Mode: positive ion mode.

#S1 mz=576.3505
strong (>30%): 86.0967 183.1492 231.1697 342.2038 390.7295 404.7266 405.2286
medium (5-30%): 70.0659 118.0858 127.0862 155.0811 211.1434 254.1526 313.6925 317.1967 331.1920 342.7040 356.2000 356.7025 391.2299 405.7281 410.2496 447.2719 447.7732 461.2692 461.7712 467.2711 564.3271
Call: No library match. No formula scored well. By mass alone: 118.0858 C5H12NO2+, 86.0967 C5H12N+. Often a marker: 86.0967 (leucine or isoleucine immonium); isomers are possible. RT 4.5 min.

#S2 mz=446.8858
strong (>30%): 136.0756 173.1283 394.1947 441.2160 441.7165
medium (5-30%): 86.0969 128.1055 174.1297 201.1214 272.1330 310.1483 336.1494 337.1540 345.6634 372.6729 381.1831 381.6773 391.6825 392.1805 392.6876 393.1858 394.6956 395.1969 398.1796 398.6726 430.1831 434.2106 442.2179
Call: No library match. No formula scored well. By mass alone: 136.0756 C8H10NO+, 86.0969 C5H12N+. Often a marker: 136.0756 (tyrosine immonium), 86.0969 (leucine or isoleucine immonium); isomers are possible. RT 4.6 min.

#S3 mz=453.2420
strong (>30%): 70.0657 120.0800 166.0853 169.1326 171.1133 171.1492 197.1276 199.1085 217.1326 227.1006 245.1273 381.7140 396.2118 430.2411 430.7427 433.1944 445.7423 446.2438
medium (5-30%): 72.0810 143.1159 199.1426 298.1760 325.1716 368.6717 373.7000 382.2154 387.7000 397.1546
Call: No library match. No formula scored well. By mass alone: 171.1492 C9H19N2O+, 120.0800 C8H10N+, 70.0657 C4H8N+. Often a marker: 120.0800 (phenylalanine immonium), 70.0657 (proline immonium); isomers are possible. RT 4.6 min.

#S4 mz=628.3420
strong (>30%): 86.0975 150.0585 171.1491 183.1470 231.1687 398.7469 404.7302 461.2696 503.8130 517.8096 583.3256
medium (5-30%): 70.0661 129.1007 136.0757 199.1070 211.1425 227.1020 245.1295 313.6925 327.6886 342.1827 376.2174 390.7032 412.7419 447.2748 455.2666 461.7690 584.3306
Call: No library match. No formula scored well. By mass alone: 171.1491 C9H19N2O+, 136.0757 C8H10NO+. Often a marker: 136.0757 (tyrosine immonium); isomers are possible. RT 4.7 min.

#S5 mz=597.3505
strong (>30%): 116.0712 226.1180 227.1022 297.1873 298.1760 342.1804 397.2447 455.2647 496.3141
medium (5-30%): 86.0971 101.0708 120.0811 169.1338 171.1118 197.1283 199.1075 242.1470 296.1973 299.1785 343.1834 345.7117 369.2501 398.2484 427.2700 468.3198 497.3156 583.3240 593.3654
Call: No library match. No formula scored well. By mass alone: 120.0811 C8H10N+, 116.0712 C5H10NO2+, 86.0971 C5H12N+. Often a marker: 120.0811 (phenylalanine immonium), 86.0971 (leucine or isoleucine immonium); isomers are possible. RT 4.7 min.

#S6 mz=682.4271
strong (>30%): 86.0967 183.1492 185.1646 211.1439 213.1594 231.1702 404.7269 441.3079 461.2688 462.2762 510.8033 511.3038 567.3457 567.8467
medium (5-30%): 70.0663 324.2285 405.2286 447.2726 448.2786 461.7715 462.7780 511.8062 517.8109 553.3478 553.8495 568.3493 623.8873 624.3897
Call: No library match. No formula scored well. By mass alone: 86.0967 C5H12N+. Often a marker: 86.0967 (leucine or isoleucine immonium); isomers are possible. RT 4.8 min.

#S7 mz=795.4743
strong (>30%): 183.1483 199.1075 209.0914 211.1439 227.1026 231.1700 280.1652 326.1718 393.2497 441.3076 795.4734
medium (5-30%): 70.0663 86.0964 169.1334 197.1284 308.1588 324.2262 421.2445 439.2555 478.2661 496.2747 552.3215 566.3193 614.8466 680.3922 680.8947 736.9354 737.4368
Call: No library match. No formula scored well. By mass alone: 169.1334 C9H17N2O+, 86.0964 C5H12N+. Often a marker: 86.0964 (leucine or isoleucine immonium); isomers are possible. RT 4.9 min.

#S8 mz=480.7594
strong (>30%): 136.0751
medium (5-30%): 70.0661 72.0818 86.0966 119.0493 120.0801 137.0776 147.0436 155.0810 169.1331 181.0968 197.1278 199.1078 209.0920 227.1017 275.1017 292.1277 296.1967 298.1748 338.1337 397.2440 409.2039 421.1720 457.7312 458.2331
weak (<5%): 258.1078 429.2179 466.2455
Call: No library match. No formula scored well. By mass alone: 120.0801 C8H10N+, 86.0966 C5H12N+. RT 4.9 min.

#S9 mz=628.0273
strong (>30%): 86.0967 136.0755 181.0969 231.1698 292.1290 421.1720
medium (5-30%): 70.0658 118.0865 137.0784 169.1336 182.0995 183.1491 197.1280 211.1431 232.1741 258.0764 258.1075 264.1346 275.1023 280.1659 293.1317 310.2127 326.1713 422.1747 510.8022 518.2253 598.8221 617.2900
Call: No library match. No formula scored well. By mass alone: 169.1336 C9H17N2O+, 86.0967 C5H12N+, 70.0658 C4H8N+. Often a marker: 86.0967 (leucine or isoleucine immonium); isomers are possible. RT 4.9 min.

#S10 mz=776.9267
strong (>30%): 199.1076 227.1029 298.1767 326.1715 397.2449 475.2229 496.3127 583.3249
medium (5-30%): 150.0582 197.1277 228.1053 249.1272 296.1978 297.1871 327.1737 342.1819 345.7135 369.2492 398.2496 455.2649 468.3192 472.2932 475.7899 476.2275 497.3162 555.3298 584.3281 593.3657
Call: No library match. No formula scored well. RT 4.9 min.

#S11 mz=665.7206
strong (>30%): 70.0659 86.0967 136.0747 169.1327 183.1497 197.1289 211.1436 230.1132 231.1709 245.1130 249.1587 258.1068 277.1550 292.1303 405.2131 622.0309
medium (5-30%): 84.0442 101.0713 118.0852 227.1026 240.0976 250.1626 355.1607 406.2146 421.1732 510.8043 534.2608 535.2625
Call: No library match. No formula scored well. By mass alone: 101.0713 C4H9N2O+, 86.0967 C5H12N+, 70.0659 C4H8N+. Often a marker: 86.0967 (leucine or isoleucine immonium), 70.0659 (proline immonium); isomers are possible. RT 5.0 min.

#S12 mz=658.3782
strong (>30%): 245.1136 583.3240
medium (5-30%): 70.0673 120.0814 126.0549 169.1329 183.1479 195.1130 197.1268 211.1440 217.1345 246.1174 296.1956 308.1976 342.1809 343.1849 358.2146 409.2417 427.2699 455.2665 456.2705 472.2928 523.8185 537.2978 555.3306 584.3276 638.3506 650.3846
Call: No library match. No formula scored well. By mass alone: 126.0549 C6H8NO2+, 120.0814 C8H10N+. RT 5.0 min.

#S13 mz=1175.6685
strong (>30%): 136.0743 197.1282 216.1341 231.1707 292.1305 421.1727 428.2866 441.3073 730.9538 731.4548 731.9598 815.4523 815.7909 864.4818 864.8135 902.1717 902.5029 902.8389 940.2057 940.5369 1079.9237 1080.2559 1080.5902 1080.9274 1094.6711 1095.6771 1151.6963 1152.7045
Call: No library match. No formula scored well. RT 5.0 min.

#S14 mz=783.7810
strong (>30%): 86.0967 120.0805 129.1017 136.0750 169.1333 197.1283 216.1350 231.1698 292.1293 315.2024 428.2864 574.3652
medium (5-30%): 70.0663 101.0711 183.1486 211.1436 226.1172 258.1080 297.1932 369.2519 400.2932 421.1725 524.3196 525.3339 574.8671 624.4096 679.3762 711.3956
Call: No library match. No formula scored well. By mass alone: 120.0805 C8H10N+, 101.0711 C4H9N2O+, 86.0967 C5H12N+. Often a marker: 120.0805 (phenylalanine immonium), 86.0967 (leucine or isoleucine immonium); isomers are possible. RT 5.0 min.

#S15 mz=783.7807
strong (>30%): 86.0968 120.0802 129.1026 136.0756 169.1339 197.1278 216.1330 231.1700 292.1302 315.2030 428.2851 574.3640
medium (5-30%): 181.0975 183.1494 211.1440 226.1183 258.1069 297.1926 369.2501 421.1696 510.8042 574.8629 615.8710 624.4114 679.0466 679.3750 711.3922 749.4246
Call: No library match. No formula scored well. By mass alone: 136.0756 C8H10NO+, 129.1026 C6H13N2O+, 120.0802 C8H10N+. Often a marker: 136.0756 (tyrosine immonium), 120.0802 (phenylalanine immonium); isomers are possible. RT 5.1 min.

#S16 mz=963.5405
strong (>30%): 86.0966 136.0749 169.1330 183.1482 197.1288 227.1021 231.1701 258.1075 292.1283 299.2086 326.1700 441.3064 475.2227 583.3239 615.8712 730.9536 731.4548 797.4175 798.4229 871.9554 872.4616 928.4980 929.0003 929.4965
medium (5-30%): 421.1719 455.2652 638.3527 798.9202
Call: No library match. No formula scored well. By mass alone: 86.0966 C5H12N+. Often a marker: 86.0966 (leucine or isoleucine immonium); isomers are possible. RT 5.2 min.

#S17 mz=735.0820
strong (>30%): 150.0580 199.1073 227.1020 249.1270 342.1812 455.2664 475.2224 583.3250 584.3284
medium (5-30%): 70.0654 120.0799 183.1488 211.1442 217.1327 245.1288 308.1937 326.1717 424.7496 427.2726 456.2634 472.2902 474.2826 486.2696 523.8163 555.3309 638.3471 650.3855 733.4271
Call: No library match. No formula scored well. By mass alone: 120.0799 C8H10N+, 70.0654 C4H8N+. RT 5.2 min.

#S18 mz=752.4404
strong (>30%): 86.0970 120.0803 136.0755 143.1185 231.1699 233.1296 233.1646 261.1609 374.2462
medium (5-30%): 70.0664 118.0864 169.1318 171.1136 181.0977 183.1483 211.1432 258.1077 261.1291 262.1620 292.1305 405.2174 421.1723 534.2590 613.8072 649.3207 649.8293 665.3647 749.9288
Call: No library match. No formula scored well. By mass alone: 143.1185 C7H15N2O+, 120.0803 C8H10N+, 86.0970 C5H12N+. Often a marker: 120.0803 (phenylalanine immonium), 86.0970 (leucine or isoleucine immonium); isomers are possible. RT 5.3 min.

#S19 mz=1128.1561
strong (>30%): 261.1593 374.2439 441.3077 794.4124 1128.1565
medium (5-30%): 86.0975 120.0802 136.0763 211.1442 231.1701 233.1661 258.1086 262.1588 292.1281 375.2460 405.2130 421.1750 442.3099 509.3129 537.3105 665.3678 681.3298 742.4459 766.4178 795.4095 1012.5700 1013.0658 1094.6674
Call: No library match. No formula scored well. By mass alone: 136.0763 C8H10NO+, 120.0802 C8H10N+. Often a marker: 136.0763 (tyrosine immonium), 120.0802 (phenylalanine immonium); isomers are possible. RT 5.3 min.

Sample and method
Source given for the study: food metagenome
Acquired on: maXis
Method: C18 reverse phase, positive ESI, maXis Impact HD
Material: food
Extract: ethanol-water
Title: GFOP - Food - Plate1-26;28
